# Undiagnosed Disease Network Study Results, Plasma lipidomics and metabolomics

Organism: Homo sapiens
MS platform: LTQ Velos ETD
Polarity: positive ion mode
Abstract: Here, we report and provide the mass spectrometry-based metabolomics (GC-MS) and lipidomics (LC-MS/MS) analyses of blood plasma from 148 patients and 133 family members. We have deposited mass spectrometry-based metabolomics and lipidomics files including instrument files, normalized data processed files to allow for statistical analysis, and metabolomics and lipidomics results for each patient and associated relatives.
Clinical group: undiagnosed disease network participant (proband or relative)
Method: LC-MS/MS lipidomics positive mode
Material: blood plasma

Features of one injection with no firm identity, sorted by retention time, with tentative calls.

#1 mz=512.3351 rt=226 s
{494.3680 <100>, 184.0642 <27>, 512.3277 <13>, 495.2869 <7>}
The ion is C24H51NO8P+. This scan alone may not settle the call. Much of the strong signal is not assigned to this ion.

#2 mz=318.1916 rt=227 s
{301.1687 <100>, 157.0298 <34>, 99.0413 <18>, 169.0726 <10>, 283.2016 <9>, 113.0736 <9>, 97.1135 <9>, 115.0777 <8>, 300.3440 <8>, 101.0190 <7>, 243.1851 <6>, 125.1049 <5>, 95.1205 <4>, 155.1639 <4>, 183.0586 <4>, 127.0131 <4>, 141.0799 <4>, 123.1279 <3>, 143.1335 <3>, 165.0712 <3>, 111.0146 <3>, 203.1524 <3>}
Tentative composition C15H28NO6+. This scan alone may not settle the call.

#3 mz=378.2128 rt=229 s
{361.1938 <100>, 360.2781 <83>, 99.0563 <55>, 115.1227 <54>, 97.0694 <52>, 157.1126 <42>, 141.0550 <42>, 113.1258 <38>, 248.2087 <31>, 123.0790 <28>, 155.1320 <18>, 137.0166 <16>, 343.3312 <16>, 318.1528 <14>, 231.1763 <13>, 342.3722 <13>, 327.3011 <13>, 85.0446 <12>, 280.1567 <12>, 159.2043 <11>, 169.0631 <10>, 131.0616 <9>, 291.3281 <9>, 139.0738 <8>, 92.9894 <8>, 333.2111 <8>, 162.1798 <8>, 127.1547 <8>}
By mass alone: 141.0550 C7H9O3+, 115.1227 C6H15N2+. No formula scored well. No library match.

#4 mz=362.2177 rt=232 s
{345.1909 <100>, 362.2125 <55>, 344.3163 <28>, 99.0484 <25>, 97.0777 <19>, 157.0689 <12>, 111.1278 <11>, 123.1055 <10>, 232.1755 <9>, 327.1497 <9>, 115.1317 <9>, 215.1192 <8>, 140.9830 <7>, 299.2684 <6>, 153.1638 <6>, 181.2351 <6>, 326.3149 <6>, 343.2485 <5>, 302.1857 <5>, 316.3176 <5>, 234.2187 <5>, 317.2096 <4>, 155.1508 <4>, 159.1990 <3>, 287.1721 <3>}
Losses from the precursor: NH3 to 345.1909. By mass alone: 153.1638 C11H21+. Tentative formulas, best first: C18H36NO2S2+ (score 0.10, explains 22%). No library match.

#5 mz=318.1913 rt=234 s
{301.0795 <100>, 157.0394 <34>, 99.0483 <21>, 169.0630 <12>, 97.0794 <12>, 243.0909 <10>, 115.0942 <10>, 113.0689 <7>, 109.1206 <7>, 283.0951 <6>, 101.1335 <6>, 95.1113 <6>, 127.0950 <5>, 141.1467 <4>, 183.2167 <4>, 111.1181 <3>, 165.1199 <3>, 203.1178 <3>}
Tentative composition C15H28NO6+. This scan alone may not settle the call. Much of the strong signal is not assigned to this ion.

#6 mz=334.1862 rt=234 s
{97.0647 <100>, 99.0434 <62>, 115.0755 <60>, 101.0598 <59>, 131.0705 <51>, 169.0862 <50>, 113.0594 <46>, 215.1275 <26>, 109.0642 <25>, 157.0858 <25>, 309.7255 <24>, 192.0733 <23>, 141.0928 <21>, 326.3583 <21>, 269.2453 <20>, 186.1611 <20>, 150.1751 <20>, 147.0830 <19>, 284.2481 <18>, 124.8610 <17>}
Likely formula C15H24O7 ([M+NH4]+, ion C15H28NO7+). This scan alone may not settle the call. (p = 0.75).
Peak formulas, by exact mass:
97.0647 C6H9O+
99.0434 C5H7O2+
101.0598 C5H9O2+
109.0642 C7H9O+
113.0594 C6H9O2+
115.0755 C6H11O2+
131.0705 C6H11O3+
157.0858 C8H13O3+
169.0862 C9H13O3+
215.1275 C11H19O4+

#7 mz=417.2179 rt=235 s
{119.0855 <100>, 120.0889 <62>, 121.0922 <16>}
By mass alone: 119.0855 C9H11+. Tentative formulas, best first: C26H29N2O3+ (score 0.22, explains 79%). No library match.

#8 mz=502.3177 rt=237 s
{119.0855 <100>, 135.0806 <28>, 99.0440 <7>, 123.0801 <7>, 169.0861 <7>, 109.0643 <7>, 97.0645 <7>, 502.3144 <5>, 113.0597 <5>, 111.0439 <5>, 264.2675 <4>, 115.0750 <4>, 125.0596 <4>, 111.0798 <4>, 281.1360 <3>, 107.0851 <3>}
By mass alone: 169.0861 C9H13O3+, 135.0806 C9H11O+, 123.0801 C8H11O+, 119.0855 C9H11+, 99.0440 C5H7O2+, 97.0645 C6H9O+. Tentative formulas, best first: C29H44NO6+ (score 0.27, explains 76%). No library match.

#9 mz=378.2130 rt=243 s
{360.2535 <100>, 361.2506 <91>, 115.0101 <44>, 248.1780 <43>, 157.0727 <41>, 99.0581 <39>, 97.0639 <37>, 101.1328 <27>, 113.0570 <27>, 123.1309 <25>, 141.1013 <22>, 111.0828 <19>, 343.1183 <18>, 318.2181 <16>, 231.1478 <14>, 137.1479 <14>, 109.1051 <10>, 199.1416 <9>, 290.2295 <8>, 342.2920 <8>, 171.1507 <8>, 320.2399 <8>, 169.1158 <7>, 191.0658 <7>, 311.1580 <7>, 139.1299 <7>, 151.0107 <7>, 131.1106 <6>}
Tentative composition C17H32NO8+. This scan alone may not settle the call. Much of the strong signal is not assigned to this ion.

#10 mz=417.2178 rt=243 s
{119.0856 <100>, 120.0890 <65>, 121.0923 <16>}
By mass alone: 119.0856 C9H11+. Tentative formulas, best first: C26H29N2O3+ (score 0.30, explains 67%). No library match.

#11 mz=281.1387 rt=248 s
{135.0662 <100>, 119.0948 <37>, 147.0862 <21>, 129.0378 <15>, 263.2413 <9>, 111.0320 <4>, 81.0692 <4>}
The ion is C15H21O5+. This scan alone may not settle the call. (p = 0.95).
Peak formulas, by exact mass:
135.0662 C5H11O4+

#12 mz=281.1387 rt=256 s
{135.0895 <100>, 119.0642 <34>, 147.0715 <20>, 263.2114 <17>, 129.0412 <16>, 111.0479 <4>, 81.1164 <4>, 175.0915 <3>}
The ion is C15H21O5+. This scan alone may not settle the call. Much of the strong signal is not assigned to this ion.

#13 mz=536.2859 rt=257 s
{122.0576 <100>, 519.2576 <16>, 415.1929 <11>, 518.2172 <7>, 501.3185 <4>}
Tentative formulas, best first: C28H42NO9+ (score 0.72, explains 45%). The first would be C28H38O9 as [M+NH4]+. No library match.

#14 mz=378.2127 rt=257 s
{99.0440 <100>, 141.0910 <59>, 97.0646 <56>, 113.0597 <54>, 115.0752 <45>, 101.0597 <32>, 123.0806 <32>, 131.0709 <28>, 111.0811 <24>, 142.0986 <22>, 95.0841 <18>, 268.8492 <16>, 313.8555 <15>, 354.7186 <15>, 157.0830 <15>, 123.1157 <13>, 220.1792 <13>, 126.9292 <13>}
Tentative composition C17H32NO8+. This scan alone may not settle the call. (p = 0.80).
Peak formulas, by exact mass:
97.0646 C6H9O+
99.0440 C5H7O2+
101.0597 C5H9O2+
111.0811 C7H11O+
113.0597 C6H9O2+
115.0752 C6H11O2+
123.0806 C8H11O+
131.0709 C6H11O3+
141.0910 C8H13O2+

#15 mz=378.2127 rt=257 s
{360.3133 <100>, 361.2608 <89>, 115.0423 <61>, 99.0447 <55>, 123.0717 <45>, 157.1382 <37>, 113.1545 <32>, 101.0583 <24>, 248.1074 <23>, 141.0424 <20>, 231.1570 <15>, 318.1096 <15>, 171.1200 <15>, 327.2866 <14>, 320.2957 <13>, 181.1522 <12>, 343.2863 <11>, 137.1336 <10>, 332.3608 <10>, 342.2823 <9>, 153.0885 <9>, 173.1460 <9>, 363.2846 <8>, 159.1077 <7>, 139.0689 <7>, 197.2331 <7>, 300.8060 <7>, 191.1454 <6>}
Tentative composition C17H32NO8+. This scan alone may not settle the call.

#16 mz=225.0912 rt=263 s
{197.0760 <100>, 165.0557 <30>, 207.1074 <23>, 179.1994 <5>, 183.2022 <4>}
The ion is C15H13O2+. This scan alone may not settle the call. Much of the strong signal is not assigned to this ion.

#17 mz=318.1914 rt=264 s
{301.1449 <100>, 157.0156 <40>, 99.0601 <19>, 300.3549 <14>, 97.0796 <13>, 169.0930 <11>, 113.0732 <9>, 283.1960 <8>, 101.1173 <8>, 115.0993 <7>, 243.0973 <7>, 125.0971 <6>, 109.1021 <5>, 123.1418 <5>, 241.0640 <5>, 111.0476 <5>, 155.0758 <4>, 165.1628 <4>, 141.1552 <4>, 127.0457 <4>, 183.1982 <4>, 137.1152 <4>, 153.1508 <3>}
The ion is C15H28NO6+. This scan alone may not settle the call. Much of the strong signal is not assigned to this ion.

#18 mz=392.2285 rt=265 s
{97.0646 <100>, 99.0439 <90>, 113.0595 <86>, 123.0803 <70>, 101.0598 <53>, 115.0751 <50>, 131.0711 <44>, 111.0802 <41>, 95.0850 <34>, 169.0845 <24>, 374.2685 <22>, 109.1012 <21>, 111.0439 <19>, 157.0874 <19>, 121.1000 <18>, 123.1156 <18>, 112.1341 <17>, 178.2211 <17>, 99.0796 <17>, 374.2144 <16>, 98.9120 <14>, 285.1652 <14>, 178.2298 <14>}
Tentative composition C18H34NO8+. (p = 0.64).
Peak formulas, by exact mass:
95.0850 C7H11+
97.0646 C6H9O+
99.0439 C5H7O2+
99.0796 C6H11O+
101.0598 C5H9O2+
109.1012 C8H13+
111.0439 C6H7O2+
111.0802 C7H11O+
113.0595 C6H9O2+
115.0751 C6H11O2+
123.0803 C8H11O+
131.0711 C6H11O3+

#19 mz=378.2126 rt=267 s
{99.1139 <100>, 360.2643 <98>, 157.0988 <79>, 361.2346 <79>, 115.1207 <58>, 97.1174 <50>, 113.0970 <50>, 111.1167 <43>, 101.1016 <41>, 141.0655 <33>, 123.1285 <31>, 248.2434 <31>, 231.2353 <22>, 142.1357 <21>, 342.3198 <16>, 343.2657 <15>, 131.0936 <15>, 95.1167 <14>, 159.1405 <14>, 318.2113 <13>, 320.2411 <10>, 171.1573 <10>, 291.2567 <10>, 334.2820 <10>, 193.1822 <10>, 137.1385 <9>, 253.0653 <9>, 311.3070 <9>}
By mass alone: 141.0655 C6H9N2O2+, 111.1167 C8H15+. No formula scored well. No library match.
